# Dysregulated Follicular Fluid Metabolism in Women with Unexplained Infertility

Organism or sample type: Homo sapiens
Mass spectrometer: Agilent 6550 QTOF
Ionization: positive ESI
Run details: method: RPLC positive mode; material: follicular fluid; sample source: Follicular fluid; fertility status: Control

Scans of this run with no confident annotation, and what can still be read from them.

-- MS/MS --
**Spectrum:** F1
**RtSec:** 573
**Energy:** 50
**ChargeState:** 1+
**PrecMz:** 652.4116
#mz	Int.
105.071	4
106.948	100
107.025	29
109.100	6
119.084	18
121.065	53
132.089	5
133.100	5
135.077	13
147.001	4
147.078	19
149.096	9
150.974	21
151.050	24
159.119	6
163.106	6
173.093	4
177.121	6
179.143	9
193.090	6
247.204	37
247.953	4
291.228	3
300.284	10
Small ions: 163.106 C6H15N2O3+, 149.096 C10H13O+, 133.100 C10H13+, 119.084 C9H11+, 109.100 C8H13+.

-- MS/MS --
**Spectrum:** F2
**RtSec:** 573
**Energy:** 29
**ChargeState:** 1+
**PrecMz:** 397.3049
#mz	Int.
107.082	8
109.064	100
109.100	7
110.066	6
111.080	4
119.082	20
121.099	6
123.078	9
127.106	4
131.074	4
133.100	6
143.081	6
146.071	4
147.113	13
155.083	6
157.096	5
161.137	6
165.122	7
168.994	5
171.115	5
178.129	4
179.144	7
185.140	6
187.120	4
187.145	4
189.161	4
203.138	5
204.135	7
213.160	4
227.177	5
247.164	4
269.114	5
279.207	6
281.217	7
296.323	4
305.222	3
Best ion formula, uncertain: C27H41O2+. This scan alone may not settle the call. Confidence 0.89.
Peaks: 109.064 C7H9O+; 109.100 C8H13+; 111.080 C7H11O+; 121.099 C9H13+; 133.100 C10H13+; 171.115 C13H15+; 227.177 C17H23+ (loss of C10H18O2); 279.207 C21H27+ (loss of C6H14O2)

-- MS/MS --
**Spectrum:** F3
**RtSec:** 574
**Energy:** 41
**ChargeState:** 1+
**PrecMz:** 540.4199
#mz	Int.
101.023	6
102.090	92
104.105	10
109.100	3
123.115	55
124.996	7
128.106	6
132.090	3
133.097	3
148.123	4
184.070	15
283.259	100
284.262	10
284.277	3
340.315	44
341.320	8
C31H58NO6+; most likely C31H57NO6 as [M+H]+. No structure assigned. Confidence 0.80.
Ranked candidates for C31H57NO6 [M+H]+: 18% CCCCCCCCCCCCCCCC(=O)OCCN1C(C)(C)CC(OC(=O)CCC(=O)O)CC1(C)C (in silico); 82% other
Peaks: 101.023 C4H5O3+; 102.090 C5H12NO+; 123.115 C9H15+; 128.106 C7H14NO+; 283.259 C18H35O2+
